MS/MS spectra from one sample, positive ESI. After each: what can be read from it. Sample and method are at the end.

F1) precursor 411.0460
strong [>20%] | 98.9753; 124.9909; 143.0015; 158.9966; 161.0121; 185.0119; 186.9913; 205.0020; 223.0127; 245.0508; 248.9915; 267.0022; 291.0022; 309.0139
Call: Formula candidates: C11H17N4O9P2+ (score 0.37, explains 100%). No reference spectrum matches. RT = 23 s

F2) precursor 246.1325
strong [>20%] | 228.1229 [C11H18NO4+ (H2O lost)]; 246.1327 [precursor]
weak [<20%] | 84.0446 [C4H6NO+ (C7H14O4 lost)]; 86.0601 [C4H8NO+ (C7H12O4 lost)]; 124.0755 [C7H10NO+ (C4H10O4 lost)]; 126.0548 [C6H8NO2+ (C5H12O3 lost)]; 142.0861 [C7H12NO2+ (C4H8O3 lost)]; 144.0652 [C6H10NO3+ (C5H10O2 lost)]; 148.0601 [C5H10NO4+ (C6H10O lost)]; 154.0860 [C8H12NO2+ (C3H8O3 lost)]; 166.0858 [C9H12NO2+ (C2H8O3 lost)]; 186.0758 [C8H12NO4+ (C3H8O lost)]; 200.1268; 228.0865
Call: Ion formula probably C11H20NO5+. A better scan would help confirm this. RT = 36 s.
Ranked candidates for C11H21NO6 [M+H-H2O]+: CCCCC(=O)NC1C(O)OC(CO)C(O)C1O 9%; CC(C)CC(=O)NC1C(O)OC(CO)C(O)C1O (in silico) 3%; something else 88%

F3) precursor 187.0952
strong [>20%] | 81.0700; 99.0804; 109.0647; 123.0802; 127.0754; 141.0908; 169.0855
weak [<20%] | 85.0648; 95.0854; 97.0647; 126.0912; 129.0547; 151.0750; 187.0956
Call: Neutral losses: H2O to 169.0855, 2 H2O to 151.0750, CH2O2 to 141.0908, CH2O2 + H2O to 123.0802. Fragments with one fitting formula: 141.0908 C8H13O2+, 129.0547 C6H9O3+, 127.0754 C7H11O2+, 126.0912 C7H12NO+, 123.0802 C8H11O+, 109.0647 C7H9O+, 99.0804 C6H11O+, 97.0647 C6H9O+, 95.0854 C7H11+, 85.0648 C5H9O+, 81.0700 C6H9+. No confident formula. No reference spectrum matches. RT = 44 s

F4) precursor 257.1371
strong [>20%] | 91.0542 [C7H7+ (C6H14O5 lost)]; 93.0698 [C7H9+ (C6H12O5 lost)]; 95.0855 [C7H11+ (C6H10O5 lost)]; 109.1011 [C8H13+ (C5H8O5 lost)]; 111.0440 [C6H7O2+ (C7H14O3 lost)]; 119.0855 [C9H11+ (C4H10O5 lost)]; 137.0960 [C9H13O+ (C4H8O4 lost)]; 147.0803 [C10H11O+ (C3H10O4 lost)]; 151.0753 [C9H11O2+ (C4H10O3 lost)]; 211.0961 [C11H15O4+ (C2H6O lost)]; 257.1368 [precursor]
weak [<20%] | 83.0492 [C5H7O+ (C8H14O4 lost)]; 165.0911 [C10H13O2+ (C3H8O3 lost)]; 193.0862 [C11H13O3+ (C2H8O2 lost)]
Call: Ion formula probably C13H21O5+. A better scan would help confirm this. RT = 190 s

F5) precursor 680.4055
strong [>20%] | 87.0440 [C4H7O2+]; 89.0597 [C4H9O2+]; 133.0859 [C6H13O3+]
weak [<20%] | 117.0542 [C5H9O3+]; 161.0790; 177.1118 [C8H17O4+]; 205.1073 [C9H17O5+]; 234.2854; 607.6489
Call: C29H62NO16+; most likely C29H58O16 as [M+NH4]+. No structure assigned. Class: Carboxylic acids and derivatives. RT = 195 s.
Ranked candidates for C29H58O16 [M+NH4]+: O=C(O)CCOCCOCCOCCOCCOCCOCCOCCOCCOCCOCCOCCOCCOCCO 21%; COC(=O)COCCOCCOCCOCCOCCOCCOCCOCCOCCOCCOCCOCCOCCO 11%; O=COCCOCCOCCOCCOCCOCCOCCOCCOCCOCCOCCOCCOCCOCCO (in silico) 4%; something else 64%

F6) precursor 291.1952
strong [>20%] | 163.1115 [C11H15O+ (C7H12O2 lost)]; 205.1219 [C13H17O2+ (C5H10O lost)]; 229.2352; 273.1843 [C18H25O2+ (H2O lost)]; 291.1949 [precursor]
weak [<20%] | 81.0699 [C6H9+]; 93.0698 [C7H9+ (C11H18O3 lost)]; 95.0854 [C7H11+ (C11H16O3 lost)]; 105.0699 [C8H9+ (C10H18O3 lost)]; 107.0854 [C8H11+ (C10H16O3 lost)]; 119.0855 [C9H11+ (C9H16O3 lost)]; 135.0799 [C9H11O+ (C9H16O2 lost)]; 145.1010 [C11H13+ (C7H14O3 lost)]; 149.0960 [C10H13O+ (C8H14O2 lost)]
Call: Ion formula C18H27O3+; adduct and structure open. RT = 246 s

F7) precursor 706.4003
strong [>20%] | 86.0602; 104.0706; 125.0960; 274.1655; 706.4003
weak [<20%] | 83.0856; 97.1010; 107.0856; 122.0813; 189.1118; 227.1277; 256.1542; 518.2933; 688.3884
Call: Neutral losses: H2O to 688.3884. Formula candidates: C34H60NO14+ (score 0.81, explains 100%). If C34H60NO14+: main product ions: 688.3884 C34H58NO13+, 274.1655 C13H24NO5+, 256.1542 C13H22NO4+, 227.1277 C12H19O4+, 189.1118 C9H17O4+, 122.0813 C4H12NO3+, 107.0856 C8H11+, 104.0706 C4H10NO2+, 97.1010 C7H13+, 86.0602 C4H8NO+, 83.0856 C6H11+. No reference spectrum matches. RT = 267 s

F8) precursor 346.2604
strong [>20%] | 91.0543 [C7H7+]; 119.0854 [C9H11+]; 225.2213 [C15H29O+ (C3H7NO4 lost)]; 226.2160 [C14H28NO+ (C4H8O4 lost)]
weak [<20%] | 81.0701 [C6H9+]; 83.0858 [C6H11+]; 95.0855 [C7H11+]; 97.1015 [C7H13+]; 105.0700 [C8H9+]; 109.1012 [C8H13+]; 133.1022; 254.2473 [C16H32NO+ (C2H4O4 lost)]; 293.2099 [C18H29O3+ (2 H2O + NH3 lost)]
Call: Ion formula probably C18H36NO5+. A better scan would help confirm this. RT = 293 s

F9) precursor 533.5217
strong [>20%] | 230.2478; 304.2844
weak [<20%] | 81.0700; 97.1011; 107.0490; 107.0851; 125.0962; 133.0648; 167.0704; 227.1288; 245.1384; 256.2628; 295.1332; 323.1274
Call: Fragments with one fitting formula: 107.0490 C7H7O+, 97.1011 C7H13+, 81.0700 C6H9+. No confident formula. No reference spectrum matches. RT = 306 s

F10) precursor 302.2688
strong [>20%] | 102.0549 [C4H8NO2+]; 116.0705 [C5H10NO2+ (C12H26O lost)]; 302.2688 [precursor]
weak [<20%] | 86.0601; 88.0757; 224.2372 [C15H30N+ (C2H6O3 lost)]; 284.2582 [C17H34NO2+ (H2O lost)]
Call: Likely CCCCCCCCCCCCCNC(C(=O)O)C(C)O or a close isomer (C17H35NO3, [M+H]+). RT = 310 s.
Ranked candidates for C17H35NO3 [M+H]+: CCCCCCCCCCCCCNC(C(=O)O)C(C)O 73%; something else 27%

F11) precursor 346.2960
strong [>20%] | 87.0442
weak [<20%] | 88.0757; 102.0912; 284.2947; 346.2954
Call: Formula candidates: C19H40NO4+ (score 0.64, explains 95%). If C19H40NO4+: assigned ions: 284.2947 C18H38NO+, 87.0442 C4H7O2+. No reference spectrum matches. RT = 324 s

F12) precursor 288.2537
strong [>20%] | 88.0758; 106.0863; 270.2776
weak [<20%] | 85.1013 [C6H13+]; 86.8964; 102.0914; 114.1070; 212.1871; 219.8312
Call: Ion formula probably C16H34NO3+. This ion alone may not settle the call. RT = 331 s

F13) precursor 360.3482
strong [>20%] | 298.3103 [C19H40NO+ (C2H6O2 lost)]; 360.3471 [precursor]
weak [<20%] | 87.0440 [C4H7O2+]; 88.0758 [C4H10NO+]; 97.1010; 101.0596; 102.0914 [C5H12NO+]; 125.0958; 126.0997; 196.0756; 254.2840; 304.1332; 342.3367 [C21H44NO2+ (H2O lost)]
Call: C21H46NO3+; most likely C21H45NO3 as [M+H]+. No structure assigned. RT = 342 s.
Ranked candidates for C21H45NO3 [M+H]+: CCCCCCCCCCCCCCCN(CCO)CCOCCO (in silico) 21%; something else 79%

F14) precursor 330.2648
strong [>20%] | 88.0757 [C4H10NO+]; 106.0862 [C4H12NO2+]; 269.2472 [C17H33O2+ (CH3NO2 lost)]
weak [<20%] | 81.0697 [C6H9+]; 85.1011 [C6H13+]; 97.1011 [C7H13+]; 116.0705 [C5H10NO2+]; 119.0853 [C9H11+]; 125.0963; 267.1949 [C16H27O3+ (C2H9NO lost)]; 269.2730; 277.2156; 312.2911; 312.3262
Call: Ion formula probably C18H36NO4+. RT = 365 s

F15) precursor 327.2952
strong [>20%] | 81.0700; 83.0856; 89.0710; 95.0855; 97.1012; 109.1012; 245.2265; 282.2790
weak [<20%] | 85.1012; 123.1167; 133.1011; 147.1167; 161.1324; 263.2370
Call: Fragments with one fitting formula: 123.1167 C9H15+, 109.1012 C8H13+, 97.1012 C7H13+, 95.0855 C7H11+, 89.0710 C3H9N2O+, 85.1012 C6H13+, 83.0856 C6H11+, 81.0700 C6H9+. No confident formula. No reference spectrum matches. RT = 393 s

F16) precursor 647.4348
strong [>20%] | 527.3910 [C28H56NaO7+ (C4H8O4 lost)]; 647.4351 [precursor]
weak [<20%] | 89.0599; 95.0855; 142.9386; 149.0957 [C10H13O+]; 151.0343; 195.0609; 239.0865; 265.1030; 283.2631 [C18H35O2+]; 419.2245 [C18H36NaO9+]; 543.3866; 567.3826
Call: C32H64NaO11+; most likely C32H64O11 as [M+Na]+. No structure assigned. This ion alone may not settle the call. RT = 413 s

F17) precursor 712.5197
strong [>20%] | 171.1378 [C10H19O2+]; 199.1691 [C12H23O2+]
weak [<20%] | 81.0700; 95.0854; 109.1013; 185.1533 [C11H21O2+]; 227.2009; 712.5204 [precursor]
Call: [M+NH4]+ of C36H70O12; best candidate, uncertain: CCCCCCCCCC(=O)OCCOCCOCCOCCOCCOCCOCCOCCOCCOC(=O)CCCCCCC. RT = 457 s.
Ranked candidates for C36H70O12 [M+NH4]+: CCCCCCCCCC(=O)OCCOCCOCCOCCOCCOCCOCCOCCOCCOC(=O)CCCCCCC 66%; CCCCCCCCCC(=O)OCCOCCOCCOCCOCCOCCOCCOCCOCCOC(=O)C(CC)CCCC 14%; CCCCCCCCCCCC(=O)OCCOCCOCCOCCOCCOCCOCCOCCOCCOC(=O)CCCCC 3%; something else 17%

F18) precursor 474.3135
strong [>20%] | 250.0626 [C12H13NO3P+]; 306.1252 [C16H21NO3P+ (C12H24 lost)]; 362.1878 [C20H29NO3P+ (C8H16 lost)]; 418.2500 [C24H37NO3P+ (C4H8 lost)]
weak [<20%] | 474.3125 [precursor]
Call: Ion formula probably C28H45NO3P+. Class: Benzene and substituted derivatives. RT = 465 s.
Ranked candidates for C28H44NO3P [M+H]+: CC(C)(C)c1ccc(OP(N)(=O)Oc2ccc(C(C)(C)C)cc2C(C)(C)C)c(C(C)(C)C)c1 (in silico) 18%; something else 82%

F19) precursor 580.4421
strong [>20%] | 171.1378 [C10H19O2+]; 199.1691 [C12H23O2+ from *CCOC(=O)CCCCCCCCC]
weak [<20%] | 81.0701; 89.0596; 95.0854; 143.1068 [C8H15O2+ from *OC(=O)CCCCCCC]; 185.1534 [C11H21O2+ from *COC(=O)CCCCCCCCC]; 227.2001 [C14H27O2+]; 311.2959
Call: [M+NH4]+ of C30H58O9, probably CCCCCCCCCC(=O)OCCOCCOCCOCCOCCOCCOC(=O)CCCCCCC. RT = 466 s.
Ranked candidates for C30H58O9 [M+NH4]+: CCCCCCCCCC(=O)OCCOCCOCCOCCOCCOCCOC(=O)CCCCCCC 73%; CCCCCCCCCC(=O)OCCOCCOCCOCCOCCOCCOC(=O)C(CC)CCCC 6%; something else 21%

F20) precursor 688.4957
strong [>20%] | 97.1011 [C7H13+]; 125.0960; 189.1119 [C9H17O4+]; 227.1276 [C12H19O4+]; 283.2628 [C18H35O2+]; 397.2217; 415.2334 [C21H35O8+]; 483.3671 [C28H51O6+]; 653.4611 [C37H65O9+ (H2O + NH3 lost)]
weak [<20%] | 81.0699 [C6H9+]; 83.0857 [C6H11+]; 107.0854 [C8H11+]; 171.1018 [C9H15O3+]; 245.1372 [C12H21O5+]
Call: Ion formula probably C37H70NO10+. RT = 485 s

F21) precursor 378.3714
strong [>20%] | 86.0601 [C4H8NO+]; 98.0600 [C5H8NO+]; 322.3102 [C21H40NO+ (C4H8 lost)]
weak [<20%] | 83.0855 [C6H11+]; 97.1011 [C7H13+]; 111.1168; 378.3730 [precursor]
Call: Ion formula probably C25H48NO+. This ion alone may not settle the call. RT = 490 s

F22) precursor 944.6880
strong [>20%] | 171.1379 [C10H19O2+]; 199.1691 [C12H23O2+]; 227.2004 [C14H27O2+]; 255.2315 [C16H31O2+]
weak [<20%] | 81.0701; 85.1012; 89.0597 [C4H9O2+]; 95.0854 [C7H11+]; 208.9987; 916.4678; 944.6837 [precursor]
Call: C48H98NO16+; most likely C48H94O16 as [M+NH4]+. No structure assigned. RT = 498 s.
Ranked candidates for C48H94O16 [M+NH4]+: CCCCCCCCCCCCCC(=O)OCCOCCOCCOCCOCCOCCOCCOCCOCCOCCOCCOCCOCCOC(=O)CCCCCCC (in silico) 11%; CCCCCCCCCCCC(=O)OCCOCCOCCOCCOCCOCCOCCOCCOCCOCCOCCOCCOCCOC(=O)CCCCCCCCC (in silico) 10%; something else 79%

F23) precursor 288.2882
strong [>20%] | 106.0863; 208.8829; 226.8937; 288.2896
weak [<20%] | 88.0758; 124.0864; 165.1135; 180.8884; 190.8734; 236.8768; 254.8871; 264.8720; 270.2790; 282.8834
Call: Fragments with one fitting formula: 106.0863 C4H12NO2+, 88.0758 C4H10NO+. No confident formula. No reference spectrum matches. RT = 584 s

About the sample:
Study organism: Homo sapiens
Acquired on: Q Exactive
Run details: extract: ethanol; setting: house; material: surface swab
Study: Homechem LCMS data
Keywords: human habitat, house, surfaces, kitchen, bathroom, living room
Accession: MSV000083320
